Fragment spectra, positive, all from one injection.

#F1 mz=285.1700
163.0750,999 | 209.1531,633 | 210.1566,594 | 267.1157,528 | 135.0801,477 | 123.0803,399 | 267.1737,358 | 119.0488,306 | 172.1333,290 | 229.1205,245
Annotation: No confident formula. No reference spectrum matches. Retention 424 s.

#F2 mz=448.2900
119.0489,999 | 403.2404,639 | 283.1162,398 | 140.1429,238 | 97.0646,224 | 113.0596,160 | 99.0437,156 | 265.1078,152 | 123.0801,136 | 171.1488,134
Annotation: Best ion formula, uncertain: C22H42NO8+. This spectrum alone may not be enough to confirm it. Confidence 0.53. Retention 425 s.
Fragment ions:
- m/z 97.0646 C6H9O+
- m/z 99.0437 C5H7O2+
- m/z 113.0596 C6H9O2+
- m/z 119.0489 C8H7O+
- m/z 123.0801 C8H11O+

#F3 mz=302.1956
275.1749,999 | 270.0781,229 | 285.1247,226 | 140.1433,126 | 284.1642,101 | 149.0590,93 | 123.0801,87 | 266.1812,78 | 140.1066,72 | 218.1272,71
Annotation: Losses from the precursor: C6H10O5 to 140.1433. By mass alone: 140.1433 C9H18N+. No confident formula. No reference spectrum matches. Retention 426 s.

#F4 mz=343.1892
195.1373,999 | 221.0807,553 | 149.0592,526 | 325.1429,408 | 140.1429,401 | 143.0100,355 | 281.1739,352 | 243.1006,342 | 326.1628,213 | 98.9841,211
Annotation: Best ion formula, uncertain: C14H32O7P+. This scan alone may not settle the call. Retention 431 s.

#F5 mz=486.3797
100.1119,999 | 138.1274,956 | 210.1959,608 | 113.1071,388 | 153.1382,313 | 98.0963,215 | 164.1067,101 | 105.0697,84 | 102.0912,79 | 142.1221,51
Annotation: By mass alone: 153.1382 C9H17N2+, 138.1274 C9H16N+, 113.1071 C6H13N2+, 105.0697 C8H9+, 100.1119 C6H14N+, 98.0963 C6H12N+. No confident formula. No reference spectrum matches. Retention 432 s.

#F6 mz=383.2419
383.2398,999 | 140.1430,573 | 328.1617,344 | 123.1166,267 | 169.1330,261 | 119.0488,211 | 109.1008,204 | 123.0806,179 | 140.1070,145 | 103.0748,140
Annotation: By mass alone: 140.1430 C9H18N+, 140.1070 C8H14NO+, 123.1166 C9H15+, 123.0806 C8H11O+, 109.1008 C8H13+. No confident formula. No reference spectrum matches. Retention 434 s.

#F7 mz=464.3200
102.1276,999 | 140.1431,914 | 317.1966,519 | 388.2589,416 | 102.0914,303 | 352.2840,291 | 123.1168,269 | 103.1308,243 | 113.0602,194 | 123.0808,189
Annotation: By mass alone: 140.1431 C9H18N+, 123.1168 C9H15+, 123.0808 C8H11O+, 113.0602 C6H9O2+, 102.1276 C6H16N+, 102.0914 C5H12NO+. No confident formula. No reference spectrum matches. Retention 438 s.

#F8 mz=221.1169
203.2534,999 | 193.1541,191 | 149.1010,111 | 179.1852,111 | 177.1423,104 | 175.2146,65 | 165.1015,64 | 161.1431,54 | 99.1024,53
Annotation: Composition C13H17O3+; not identified further. This scan alone may not settle the call. Some main peaks are unassigned, so the spectrum may be mixed. Retention 441 s.

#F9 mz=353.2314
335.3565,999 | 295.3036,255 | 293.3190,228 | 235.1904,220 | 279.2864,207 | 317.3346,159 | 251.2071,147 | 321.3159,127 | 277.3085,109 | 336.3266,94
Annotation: Best ion formula, uncertain: C20H33O5+. This scan alone may not settle the call. Some main peaks are unassigned, so the spectrum may be mixed. Retention 445 s.

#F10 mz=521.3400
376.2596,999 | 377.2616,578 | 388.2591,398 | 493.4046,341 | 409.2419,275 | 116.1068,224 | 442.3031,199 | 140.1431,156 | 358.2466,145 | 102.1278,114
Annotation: By mass alone: 140.1431 C9H18N+, 102.1278 C6H16N+. No confident formula. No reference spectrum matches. Retention 447 s.

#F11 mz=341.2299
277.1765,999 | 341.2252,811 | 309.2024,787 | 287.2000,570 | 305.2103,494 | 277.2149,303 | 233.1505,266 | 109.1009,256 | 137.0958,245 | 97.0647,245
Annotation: Losses from the precursor: 2 H2O to 305.2103, 3 H2O to 287.2000, CH2O2 + H2O to 277.2149. By mass alone: 109.1009 C8H13+. No confident formula. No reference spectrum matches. Retention 449 s.

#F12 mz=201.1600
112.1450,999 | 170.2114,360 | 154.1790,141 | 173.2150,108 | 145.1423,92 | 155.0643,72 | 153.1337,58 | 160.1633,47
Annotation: Best ion formula, uncertain: C10H21N2O2+. This scan alone may not settle the call. Retention 450 s.

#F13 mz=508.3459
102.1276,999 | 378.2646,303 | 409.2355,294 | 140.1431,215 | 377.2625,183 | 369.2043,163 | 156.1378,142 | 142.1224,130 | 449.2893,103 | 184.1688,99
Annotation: By mass alone: 140.1431 C9H18N+, 102.1276 C6H16N+. No confident formula. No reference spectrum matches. Retention 450 s.

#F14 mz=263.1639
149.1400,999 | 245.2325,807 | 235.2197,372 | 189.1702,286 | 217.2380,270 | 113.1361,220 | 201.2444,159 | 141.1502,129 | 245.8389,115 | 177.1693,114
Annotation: Composition C16H23O3+; not identified further. This scan alone may not settle the call. Some main peaks are unassigned, so the spectrum may be mixed. Retention 452 s.

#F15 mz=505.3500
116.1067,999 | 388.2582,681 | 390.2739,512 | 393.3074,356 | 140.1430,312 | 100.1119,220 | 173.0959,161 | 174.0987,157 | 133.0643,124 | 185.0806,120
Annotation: By mass alone: 140.1430 C9H18N+, 100.1119 C6H14N+. No confident formula. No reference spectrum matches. Retention 453 s.

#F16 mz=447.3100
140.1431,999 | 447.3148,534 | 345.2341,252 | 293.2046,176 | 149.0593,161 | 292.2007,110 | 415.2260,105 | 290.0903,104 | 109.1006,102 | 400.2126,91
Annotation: By mass alone: 140.1431 C9H18N+, 109.1006 C8H13+. No confident formula. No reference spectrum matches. Retention 454 s.

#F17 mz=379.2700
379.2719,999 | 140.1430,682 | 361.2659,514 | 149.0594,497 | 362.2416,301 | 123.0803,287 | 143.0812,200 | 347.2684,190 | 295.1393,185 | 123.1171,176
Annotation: Best ion formula, uncertain: C20H35N4O3+. This scan alone may not settle the call. Confidence 0.77. Retention 457 s.
Fragment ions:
- m/z 123.0803 C8H11O+
- m/z 123.1171 C9H15+
- m/z 140.1430 C9H18N+
- m/z 143.0812 C6H11N2O2+
- m/z 149.0594 C9H9O2+
- m/z 362.2416 C20H32N3O3+ loss of NH3
- m/z 379.2719 C20H35N4O3+ precursor

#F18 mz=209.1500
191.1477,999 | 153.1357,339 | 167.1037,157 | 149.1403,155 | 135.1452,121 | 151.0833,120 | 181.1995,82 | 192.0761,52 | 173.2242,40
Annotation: Losses from the precursor: C3H6 to 167.1037. By mass alone: 149.1403 C5H17N4O+. No confident formula. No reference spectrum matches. Retention 458 s.

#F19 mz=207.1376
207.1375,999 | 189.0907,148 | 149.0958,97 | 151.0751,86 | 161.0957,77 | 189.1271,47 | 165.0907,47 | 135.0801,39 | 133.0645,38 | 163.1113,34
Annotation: Likely formula C13H18O2 ([M+H]+, ion C13H19O2+). Confidence 0.73. Retention 461 s.
Fragment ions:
- m/z 133.0645 C9H9O+ loss of C4H10O
- m/z 135.0801 C9H11O+ loss of C4H8O
- m/z 149.0958 C10H13O+ loss of C3H6O
- m/z 151.0751 C9H11O2+ loss of C4H8
- m/z 161.0957 C11H13O+ loss of C2H6O
- m/z 163.1113 C11H15O+ loss of C2H4O
- m/z 165.0907 C10H13O2+ loss of C3H6
- m/z 189.1271 C13H17O+ loss of H2O
- m/z 207.1375 C13H19O2+ precursor

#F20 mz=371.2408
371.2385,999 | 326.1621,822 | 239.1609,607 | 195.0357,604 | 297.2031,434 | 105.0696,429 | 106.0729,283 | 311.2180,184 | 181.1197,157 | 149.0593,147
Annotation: By mass alone: 105.0696 C8H9+. No confident formula. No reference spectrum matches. Retention 463 s.

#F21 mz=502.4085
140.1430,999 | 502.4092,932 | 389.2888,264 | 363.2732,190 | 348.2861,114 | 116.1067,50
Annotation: Formula candidates: C28H56NO6+, score 0.84. Under C28H56NO6+: assigned ions: 389.2888 C21H41O6+, 363.2732 C19H39O6+. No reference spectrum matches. Retention 466 s.

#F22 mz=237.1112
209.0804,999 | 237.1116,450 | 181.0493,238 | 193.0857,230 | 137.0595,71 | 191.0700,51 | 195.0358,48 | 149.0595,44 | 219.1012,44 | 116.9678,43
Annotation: Likely formula C13H16O4 ([M+H]+, ion C13H17O4+). Confidence 0.76. Retention 480 s.
Fragment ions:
- m/z 137.0595 C8H9O2+
- m/z 149.0595 C9H9O2+ loss of C4H8O2
- m/z 181.0493 C9H9O4+ loss of C4H8
- m/z 191.0700 C11H11O3+ loss of C2H6O
- m/z 193.0857 C11H13O3+ loss of C2H4O
- m/z 209.0804 C11H13O4+ loss of C2H4
- m/z 219.1012 C13H15O3+ loss of H2O
- m/z 237.1116 C13H17O4+ precursor

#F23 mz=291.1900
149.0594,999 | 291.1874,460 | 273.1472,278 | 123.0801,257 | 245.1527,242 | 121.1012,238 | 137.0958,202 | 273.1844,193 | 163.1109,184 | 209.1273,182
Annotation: By mass alone: 121.1012 C9H13+. No confident formula. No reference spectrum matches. Retention 484 s.

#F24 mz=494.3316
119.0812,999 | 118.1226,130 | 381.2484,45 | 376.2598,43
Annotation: By mass alone: 119.0812 C4H11N2O2+, 118.1226 C6H16NO+. No confident formula. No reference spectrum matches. Retention 484 s.

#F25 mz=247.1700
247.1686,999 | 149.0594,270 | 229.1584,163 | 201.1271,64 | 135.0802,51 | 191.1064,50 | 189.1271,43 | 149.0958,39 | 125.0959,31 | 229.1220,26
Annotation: Likely formula C16H22O2 ([M+H]+, ion C16H23O2+). Confidence 0.90. Retention 497 s.
Fragment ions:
- m/z 125.0959 C8H13O+
- m/z 135.0802 C9H11O+
- m/z 149.0594 C9H9O2+ loss of C7H14
- m/z 149.0958 C10H13O+ loss of C6H10O
- m/z 189.1271 C13H17O+ loss of C3H6O
- m/z 191.1064 C12H15O2+ loss of C4H8
- m/z 201.1271 C14H17O+ loss of C2H6O
- m/z 229.1584 C16H21O+ loss of H2O
- m/z 247.1686 C16H23O2+ precursor

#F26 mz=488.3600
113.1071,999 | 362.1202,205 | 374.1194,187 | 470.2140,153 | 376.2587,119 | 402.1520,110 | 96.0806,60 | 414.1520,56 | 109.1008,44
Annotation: By mass alone: 113.1071 C6H13N2+, 96.0806 C6H10N+. No confident formula. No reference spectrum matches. Retention 503 s.

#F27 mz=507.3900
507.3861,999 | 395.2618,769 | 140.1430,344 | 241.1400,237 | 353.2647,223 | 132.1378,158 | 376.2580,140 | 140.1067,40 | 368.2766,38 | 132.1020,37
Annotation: By mass alone: 140.1430 C9H18N+, 132.1378 C7H18NO+. No confident formula. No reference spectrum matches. Retention 504 s.

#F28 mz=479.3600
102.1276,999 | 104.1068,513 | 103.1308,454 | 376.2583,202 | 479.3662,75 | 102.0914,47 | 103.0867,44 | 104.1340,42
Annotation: By mass alone: 104.1068 C5H14NO+, 102.1276 C6H16N+. No confident formula. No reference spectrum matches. Retention 516 s.

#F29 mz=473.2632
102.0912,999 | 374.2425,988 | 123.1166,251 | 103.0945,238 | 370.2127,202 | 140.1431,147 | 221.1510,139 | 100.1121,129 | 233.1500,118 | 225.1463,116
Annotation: By mass alone: 140.1431 C9H18N+, 123.1166 C9H15+, 100.1121 C6H14N+. No confident formula. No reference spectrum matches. Retention 531 s.

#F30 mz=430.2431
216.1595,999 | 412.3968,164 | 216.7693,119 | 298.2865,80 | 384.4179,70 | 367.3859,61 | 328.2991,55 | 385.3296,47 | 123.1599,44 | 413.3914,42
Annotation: Likely COC(=O)CCC(=O)OCCN1C(C)(C)CC(OC(=O)CCC(=O)OC)CC1(C)C (C21H35NO8, [M+H]+). This scan alone may not settle the call. Confidence 0.73. Retention 532 s.
Ranked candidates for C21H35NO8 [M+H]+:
- COC(=O)CCC(=O)OCCN1C(C)(C)CC(OC(=O)CCC(=O)OC)CC1(C)C (0.73)
- other (0.27)
Fragment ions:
- m/z 216.1595 C11H22NO3+

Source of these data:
Species: Homo sapiens
Acquired on: LTQ Orbitrap Velos
Time: 12 h
Material: primary human airway epithelial cells
Treatment: mock infection
Method: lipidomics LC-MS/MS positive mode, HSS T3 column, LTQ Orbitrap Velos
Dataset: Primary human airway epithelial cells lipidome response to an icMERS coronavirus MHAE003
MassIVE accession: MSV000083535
